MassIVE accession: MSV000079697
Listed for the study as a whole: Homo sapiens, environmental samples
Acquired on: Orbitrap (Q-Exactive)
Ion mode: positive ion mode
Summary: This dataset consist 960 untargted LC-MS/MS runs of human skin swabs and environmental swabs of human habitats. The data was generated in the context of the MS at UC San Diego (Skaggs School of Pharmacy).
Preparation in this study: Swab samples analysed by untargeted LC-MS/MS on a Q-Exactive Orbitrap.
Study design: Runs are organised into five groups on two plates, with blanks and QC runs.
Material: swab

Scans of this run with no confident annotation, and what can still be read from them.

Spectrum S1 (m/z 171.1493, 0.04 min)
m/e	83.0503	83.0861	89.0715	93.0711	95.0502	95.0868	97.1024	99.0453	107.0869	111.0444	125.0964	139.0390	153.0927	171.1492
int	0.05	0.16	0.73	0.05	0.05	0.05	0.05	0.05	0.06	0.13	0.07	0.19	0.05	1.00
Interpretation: Ion C9H19N2O+, likely [M+H]+ of C9H18N2O; structure open.
Peaks:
- 83.0861 = C6H11+ (C3H8N2O lost)
- 89.0715 = C3H9N2O+ (C6H10 lost)
- 171.1492 = precursor
Structure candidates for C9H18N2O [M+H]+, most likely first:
- 25% 3-Cyclohexyl-1,1-dimethylurea, CN(C)C(=O)NC1CCCCC1
- 5% 1-Cyclohexyl-3-ethylurea, CCNC(=O)NC1CCCCC1
- 70% something else

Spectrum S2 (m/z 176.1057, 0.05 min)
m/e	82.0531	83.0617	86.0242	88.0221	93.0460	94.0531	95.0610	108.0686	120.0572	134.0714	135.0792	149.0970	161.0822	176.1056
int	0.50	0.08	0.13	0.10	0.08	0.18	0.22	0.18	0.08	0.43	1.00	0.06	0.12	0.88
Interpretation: Fragments with one fitting formula: 161.0822 C8H9N4+, 134.0714 C7H8N3+. No confident formula. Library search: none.

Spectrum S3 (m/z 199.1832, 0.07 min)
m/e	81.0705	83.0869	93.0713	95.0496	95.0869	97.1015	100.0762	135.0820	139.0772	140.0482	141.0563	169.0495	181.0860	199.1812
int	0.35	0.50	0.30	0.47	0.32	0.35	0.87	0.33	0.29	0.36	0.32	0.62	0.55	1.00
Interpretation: No confident formula. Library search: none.

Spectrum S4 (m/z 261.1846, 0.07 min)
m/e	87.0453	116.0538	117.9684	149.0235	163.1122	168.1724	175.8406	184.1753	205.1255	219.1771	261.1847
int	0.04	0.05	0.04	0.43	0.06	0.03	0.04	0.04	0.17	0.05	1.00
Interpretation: Best ion formula, uncertain: C17H25O2+. This scan alone may not settle the call.

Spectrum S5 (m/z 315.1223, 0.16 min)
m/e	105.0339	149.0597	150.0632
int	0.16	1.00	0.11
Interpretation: Likely Diethylene glycol dibenzoate, O=C(OCCOCCOC(=O)c1ccccc1)c1ccccc1 or a close isomer (C18H18O5, [M+H]+).
Peaks:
- 105.0339 = C7H5O+
- 149.0597 = C9H9O2+
Structure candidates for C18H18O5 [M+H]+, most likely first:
- 42% Diethylene glycol dibenzoate, O=C(OCCOCCOC(=O)c1ccccc1)c1ccccc1
- 58% something else

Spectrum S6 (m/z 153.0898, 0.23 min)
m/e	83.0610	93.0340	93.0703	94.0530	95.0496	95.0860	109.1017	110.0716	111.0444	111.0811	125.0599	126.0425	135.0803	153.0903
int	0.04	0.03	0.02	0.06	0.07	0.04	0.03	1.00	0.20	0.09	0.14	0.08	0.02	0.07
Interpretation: Ion C9H13O2+, likely [M+H]+ of C9H12O2; structure open.

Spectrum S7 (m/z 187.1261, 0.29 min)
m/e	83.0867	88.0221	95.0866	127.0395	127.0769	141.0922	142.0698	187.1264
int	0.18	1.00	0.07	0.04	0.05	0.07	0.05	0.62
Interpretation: Tentatively 3-cyclohexyl-1,1-dimethylthiourea, CN(C)C(=S)NC1CCCCC1 (C9H18N2S, [M+H]+).
Peaks:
- 88.0221 = C3H6NS+ (C6H13N lost)
- 187.1264 = precursor
Structure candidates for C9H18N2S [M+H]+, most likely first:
- 65% 3-cyclohexyl-1,1-dimethylthiourea, CN(C)C(=S)NC1CCCCC1
- 35% something else

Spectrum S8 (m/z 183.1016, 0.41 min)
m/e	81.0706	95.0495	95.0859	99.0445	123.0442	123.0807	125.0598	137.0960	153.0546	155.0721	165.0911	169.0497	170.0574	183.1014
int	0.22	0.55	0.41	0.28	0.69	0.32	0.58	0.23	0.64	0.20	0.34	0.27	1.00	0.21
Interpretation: Ion C10H15O3+, likely [M+H]+ of C10H14O3; structure open.
Peaks:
- 81.0706 = C6H9+
- 95.0495 = C6H7O+ (C4H8O2 lost)
- 95.0859 = C7H11+ (C3H4O3 lost)
- 99.0445 = C5H7O2+ (C5H8O lost)
- 123.0442 = C7H7O2+ (C3H8O lost)
- 125.0598 = C7H9O2+ (C3H6O lost)
- 137.0960 = C9H13O+ (CH2O2 lost)
- 153.0546 = C8H9O3+ (C2H6 lost)
- 165.0911 = C10H13O2+ (H2O lost)
- 183.1014 = precursor

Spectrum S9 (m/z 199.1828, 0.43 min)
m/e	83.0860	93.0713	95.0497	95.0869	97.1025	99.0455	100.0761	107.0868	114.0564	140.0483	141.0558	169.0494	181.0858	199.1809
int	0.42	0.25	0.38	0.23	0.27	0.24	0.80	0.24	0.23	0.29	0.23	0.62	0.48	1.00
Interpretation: Fragments with one fitting formula: 100.0761 C5H10NO+, 83.0860 C6H11+. No confident formula. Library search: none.

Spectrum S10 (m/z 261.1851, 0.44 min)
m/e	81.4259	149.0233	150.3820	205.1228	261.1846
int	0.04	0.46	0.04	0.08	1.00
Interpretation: Best ion formula, uncertain: C17H25O2+. This scan alone may not settle the call.

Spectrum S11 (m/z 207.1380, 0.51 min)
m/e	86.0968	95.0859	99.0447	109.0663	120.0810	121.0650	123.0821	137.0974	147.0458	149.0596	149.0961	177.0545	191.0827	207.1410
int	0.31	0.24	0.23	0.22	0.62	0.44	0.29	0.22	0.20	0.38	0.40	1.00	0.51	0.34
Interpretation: Fragments with one fitting formula: 149.0961 C10H13O+, 121.0650 C8H9O+, 99.0447 C5H7O2+, 95.0859 C7H11+, 86.0968 C5H12N+. Commonly read as 86.0968 (leucine or isoleucine immonium), though other structures fit. No confident formula. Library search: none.

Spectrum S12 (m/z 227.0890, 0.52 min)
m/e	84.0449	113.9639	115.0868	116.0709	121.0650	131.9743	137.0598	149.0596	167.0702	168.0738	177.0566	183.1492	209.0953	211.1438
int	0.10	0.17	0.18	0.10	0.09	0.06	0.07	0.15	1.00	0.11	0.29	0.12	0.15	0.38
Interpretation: Ion C11H15O5+, likely [M+H]+ of C11H14O5; structure open. Much of the strong signal is not assigned to this ion.

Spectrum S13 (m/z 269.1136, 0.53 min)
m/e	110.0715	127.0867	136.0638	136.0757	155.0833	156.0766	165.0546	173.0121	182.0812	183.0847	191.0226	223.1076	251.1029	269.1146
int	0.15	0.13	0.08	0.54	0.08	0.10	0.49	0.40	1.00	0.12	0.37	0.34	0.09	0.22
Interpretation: Likely Ser-Tyr, NC(CO)C(=O)NC(Cc1ccc(O)cc1)C(=O)O or a close isomer (C12H16N2O5, [M+H]+). Class: Carboxylic acids and derivatives.
Peaks:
- 127.0867 = C6H11N2O+
- 136.0757 = C8H10NO+
- 165.0546 = C9H9O3+
- 182.0812 = C9H12NO3+ (C3H5NO2 lost)
- 223.1076 = C11H15N2O3+ (CH2O2 lost)
- 251.1029 = C12H15N2O4+ (H2O lost)
- 269.1146 = precursor
Structure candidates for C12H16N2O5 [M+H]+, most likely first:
- 41% Ser-Tyr, NC(CO)C(=O)NC(Cc1ccc(O)cc1)C(=O)O
- 59% something else

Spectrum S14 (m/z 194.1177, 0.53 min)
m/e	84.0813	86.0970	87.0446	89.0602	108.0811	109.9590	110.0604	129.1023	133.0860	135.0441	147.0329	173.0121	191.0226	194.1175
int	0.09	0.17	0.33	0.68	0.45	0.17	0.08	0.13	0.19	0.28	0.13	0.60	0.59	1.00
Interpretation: Ion formula C11H16NO2+; adduct and structure open. This scan alone may not settle the call.
Peaks:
- 84.0813 = C5H10N+
- 86.0970 = C5H12N+
- 87.0446 = C4H7O2+
- 108.0811 = C7H10N+ (C4H6O2 lost)
- 110.0604 = C6H8NO+ (C5H8O lost)
- 135.0441 = C8H7O2+ (C3H9N lost)
- 194.1175 = precursor

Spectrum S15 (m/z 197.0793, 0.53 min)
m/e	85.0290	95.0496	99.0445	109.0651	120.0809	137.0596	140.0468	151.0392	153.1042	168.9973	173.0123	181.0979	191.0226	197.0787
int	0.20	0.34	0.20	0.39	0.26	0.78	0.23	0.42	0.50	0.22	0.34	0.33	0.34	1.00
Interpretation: Fragments with one fitting formula: 120.0809 C8H10N+, 109.0651 C7H9O+, 99.0445 C5H7O2+, 85.0290 C4H5O2+. Commonly read as 120.0809 (phenylalanine immonium), though other structures fit. No confident formula. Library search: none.
